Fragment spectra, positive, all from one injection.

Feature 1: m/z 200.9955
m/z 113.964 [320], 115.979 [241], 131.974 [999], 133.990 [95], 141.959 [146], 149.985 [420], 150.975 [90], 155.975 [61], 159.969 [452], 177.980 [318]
Reads as inorganic or metal-containing ion. (p = 0.80). Elutes at 0.7 min.

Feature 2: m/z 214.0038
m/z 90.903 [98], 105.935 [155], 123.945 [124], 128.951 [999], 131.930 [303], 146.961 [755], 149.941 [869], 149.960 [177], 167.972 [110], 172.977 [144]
Reads as inorganic or metal-containing ion. (p = 0.80). Elutes at 0.8 min.

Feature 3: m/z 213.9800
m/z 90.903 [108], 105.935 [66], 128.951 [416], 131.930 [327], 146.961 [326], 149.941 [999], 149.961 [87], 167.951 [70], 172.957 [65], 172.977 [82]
Reads as inorganic or metal-containing ion. (p = 0.80). Elutes at 0.9 min.

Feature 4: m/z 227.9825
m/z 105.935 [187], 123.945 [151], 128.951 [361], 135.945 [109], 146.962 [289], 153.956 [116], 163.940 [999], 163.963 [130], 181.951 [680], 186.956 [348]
Reads as inorganic or metal-containing ion. (p = 0.80). Elutes at 1.2 min.

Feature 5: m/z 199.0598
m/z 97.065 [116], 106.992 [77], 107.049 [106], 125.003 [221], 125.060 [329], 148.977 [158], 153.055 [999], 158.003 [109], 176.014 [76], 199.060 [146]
Ion C9H11O5+, likely [M+H]+ of C9H10O5; structure open. (p = 0.86). Elutes at 1.3 min.
Peaks:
97.065 C6H9O+
107.049 C7H7O+ loss of C2H4O4
125.060 C7H9O2+ loss of C2H2O3
153.055 C8H9O3+ loss of CH2O2
199.060 precursor

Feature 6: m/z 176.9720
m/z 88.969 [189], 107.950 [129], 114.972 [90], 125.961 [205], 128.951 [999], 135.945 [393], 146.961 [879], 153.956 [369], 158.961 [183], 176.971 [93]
Reads as inorganic or metal-containing ion. (p = 0.80). Elutes at 1.3 min.

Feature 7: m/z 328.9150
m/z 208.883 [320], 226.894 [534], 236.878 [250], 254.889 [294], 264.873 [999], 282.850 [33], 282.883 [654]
Reads as inorganic or metal-containing ion. (p = 0.80). Elutes at 1.4 min.

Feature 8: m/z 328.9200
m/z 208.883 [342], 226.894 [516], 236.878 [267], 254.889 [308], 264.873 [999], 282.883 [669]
Reads as inorganic or metal-containing ion. (p = 0.80). Elutes at 1.8 min.

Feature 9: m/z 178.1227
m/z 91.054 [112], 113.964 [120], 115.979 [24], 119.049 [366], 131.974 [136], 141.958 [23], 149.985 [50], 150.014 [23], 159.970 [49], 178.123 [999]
Composition C11H16NO+; not identified further. A better scan would help confirm this. (p = 0.98). Elutes at 2.0 min.
Possible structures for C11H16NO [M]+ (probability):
0.46 trimethyl(phenacyl)azanium, C[N+](C)(C)CC(=O)c1ccccc1
0.54 other
Peaks:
91.054 C7H7+ loss of C4H9NO
119.049 C8H7O+ loss of C3H9N
178.123 precursor

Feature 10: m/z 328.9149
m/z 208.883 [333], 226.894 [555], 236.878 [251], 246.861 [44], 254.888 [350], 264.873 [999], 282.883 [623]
Reads as inorganic or metal-containing ion. (p = 0.80). Elutes at 2.0 min.

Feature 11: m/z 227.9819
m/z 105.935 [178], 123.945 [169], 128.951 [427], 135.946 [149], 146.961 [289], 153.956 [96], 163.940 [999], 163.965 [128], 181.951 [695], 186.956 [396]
Reads as inorganic or metal-containing ion. (p = 0.80). Elutes at 2.4 min.

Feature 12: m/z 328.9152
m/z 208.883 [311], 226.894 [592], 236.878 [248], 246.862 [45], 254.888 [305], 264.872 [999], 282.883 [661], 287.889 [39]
Reads as inorganic or metal-containing ion. (p = 0.80). Elutes at 2.5 min.

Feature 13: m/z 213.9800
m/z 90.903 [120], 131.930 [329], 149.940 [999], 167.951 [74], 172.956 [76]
Reads as inorganic or metal-containing ion. (p = 0.80). Elutes at 2.5 min.

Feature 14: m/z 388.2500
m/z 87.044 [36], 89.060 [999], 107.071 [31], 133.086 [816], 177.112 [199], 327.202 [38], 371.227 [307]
Ranked ion formulas (unconfirmed): C20H38NO4S+ 0.25. Elutes at 2.7 min.

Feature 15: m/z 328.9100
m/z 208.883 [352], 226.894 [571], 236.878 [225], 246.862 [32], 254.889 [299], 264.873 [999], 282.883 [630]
Reads as inorganic or metal-containing ion. (p = 0.80). Elutes at 2.9 min.

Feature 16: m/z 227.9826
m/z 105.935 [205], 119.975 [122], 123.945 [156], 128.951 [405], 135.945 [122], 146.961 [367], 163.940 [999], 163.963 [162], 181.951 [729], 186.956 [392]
Reads as inorganic or metal-containing ion. (p = 0.80). Elutes at 3.1 min.

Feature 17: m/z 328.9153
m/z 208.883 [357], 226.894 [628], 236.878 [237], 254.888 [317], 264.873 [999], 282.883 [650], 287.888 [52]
Reads as inorganic or metal-containing ion. (p = 0.80). Elutes at 3.2 min.

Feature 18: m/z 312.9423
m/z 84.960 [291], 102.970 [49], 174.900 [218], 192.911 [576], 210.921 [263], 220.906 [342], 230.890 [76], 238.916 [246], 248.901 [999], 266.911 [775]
Reads as inorganic or metal-containing ion. (p = 0.80). Elutes at 3.4 min.

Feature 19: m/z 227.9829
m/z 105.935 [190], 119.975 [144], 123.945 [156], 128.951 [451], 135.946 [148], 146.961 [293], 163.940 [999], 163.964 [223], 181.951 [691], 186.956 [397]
Reads as inorganic or metal-containing ion. (p = 0.80). Elutes at 3.8 min.

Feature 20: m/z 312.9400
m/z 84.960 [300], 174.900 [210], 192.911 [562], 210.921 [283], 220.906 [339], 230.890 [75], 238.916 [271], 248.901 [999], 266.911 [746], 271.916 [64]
Reads as inorganic or metal-containing ion. (p = 0.80). Elutes at 4.0 min.

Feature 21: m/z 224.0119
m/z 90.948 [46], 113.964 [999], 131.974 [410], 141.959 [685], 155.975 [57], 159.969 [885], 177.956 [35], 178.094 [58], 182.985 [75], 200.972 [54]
Reads as inorganic or metal-containing ion. (p = 0.80). Elutes at 4.2 min.

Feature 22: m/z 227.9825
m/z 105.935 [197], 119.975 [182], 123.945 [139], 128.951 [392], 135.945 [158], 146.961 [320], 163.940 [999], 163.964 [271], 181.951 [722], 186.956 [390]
Reads as inorganic or metal-containing ion. (p = 0.80). Elutes at 4.2 min.

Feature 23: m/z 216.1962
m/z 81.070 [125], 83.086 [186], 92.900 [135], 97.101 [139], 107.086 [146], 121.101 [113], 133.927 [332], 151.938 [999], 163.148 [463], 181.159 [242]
Composition C12H26NO2+; not identified further. (p = 1.00). Elutes at 4.4 min.
Peaks:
81.070 C6H9+
83.086 C6H11+
97.101 C7H13+
107.086 C8H11+
121.101 C9H13+ loss of C3H13NO2
163.148 C12H19+ loss of 2 H2O + NH3
181.159 C12H21O+ loss of H2O + NH3

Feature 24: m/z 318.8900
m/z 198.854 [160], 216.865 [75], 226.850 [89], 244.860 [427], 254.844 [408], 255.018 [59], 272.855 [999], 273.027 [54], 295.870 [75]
Reads as inorganic or metal-containing ion. (p = 0.80). Elutes at 4.5 min.

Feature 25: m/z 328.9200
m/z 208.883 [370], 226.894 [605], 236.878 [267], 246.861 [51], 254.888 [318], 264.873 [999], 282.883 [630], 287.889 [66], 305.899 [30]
Reads as inorganic or metal-containing ion. (p = 0.80). Elutes at 4.5 min.

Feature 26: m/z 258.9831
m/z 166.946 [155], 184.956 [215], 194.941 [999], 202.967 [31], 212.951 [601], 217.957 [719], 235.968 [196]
Reads as inorganic or metal-containing ion. (p = 0.80). Elutes at 4.6 min.

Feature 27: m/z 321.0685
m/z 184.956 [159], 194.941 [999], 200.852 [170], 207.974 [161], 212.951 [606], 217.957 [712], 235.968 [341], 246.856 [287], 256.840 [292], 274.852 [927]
Reads as inorganic or metal-containing ion. (p = 0.80). Elutes at 4.7 min.

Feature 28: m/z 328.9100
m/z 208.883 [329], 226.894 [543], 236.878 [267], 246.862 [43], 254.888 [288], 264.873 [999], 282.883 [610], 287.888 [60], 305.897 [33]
Reads as inorganic or metal-containing ion. (p = 0.80). Elutes at 4.8 min.

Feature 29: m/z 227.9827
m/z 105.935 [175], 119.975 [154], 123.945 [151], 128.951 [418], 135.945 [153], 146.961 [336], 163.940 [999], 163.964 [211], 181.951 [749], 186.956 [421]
Reads as inorganic or metal-containing ion. (p = 0.80). Elutes at 5.0 min.

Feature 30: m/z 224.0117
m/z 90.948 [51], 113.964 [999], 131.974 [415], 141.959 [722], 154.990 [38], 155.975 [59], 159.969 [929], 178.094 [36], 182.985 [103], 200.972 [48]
Reads as inorganic or metal-containing ion. (p = 0.80). Elutes at 5.0 min.

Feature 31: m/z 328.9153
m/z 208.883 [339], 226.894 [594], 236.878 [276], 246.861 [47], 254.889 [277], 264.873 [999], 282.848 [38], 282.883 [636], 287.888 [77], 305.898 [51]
Reads as inorganic or metal-containing ion. (p = 0.80). Elutes at 5.3 min.

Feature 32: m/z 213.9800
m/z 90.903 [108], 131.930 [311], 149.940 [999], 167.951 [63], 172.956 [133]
Reads as inorganic or metal-containing ion. (p = 0.80). Elutes at 5.5 min.

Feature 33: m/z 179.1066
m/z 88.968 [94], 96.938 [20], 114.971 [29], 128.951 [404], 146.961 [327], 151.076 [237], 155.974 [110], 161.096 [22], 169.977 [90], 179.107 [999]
Ion C11H15O2+, likely [M+H]+ of C11H14O2; structure open. Elutes at 5.5 min.

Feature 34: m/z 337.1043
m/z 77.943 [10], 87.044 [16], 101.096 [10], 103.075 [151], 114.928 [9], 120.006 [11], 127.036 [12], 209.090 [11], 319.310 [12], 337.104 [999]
No confident match or formula. Elutes at 5.7 min.

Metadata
Acquired on: Q Exactive
This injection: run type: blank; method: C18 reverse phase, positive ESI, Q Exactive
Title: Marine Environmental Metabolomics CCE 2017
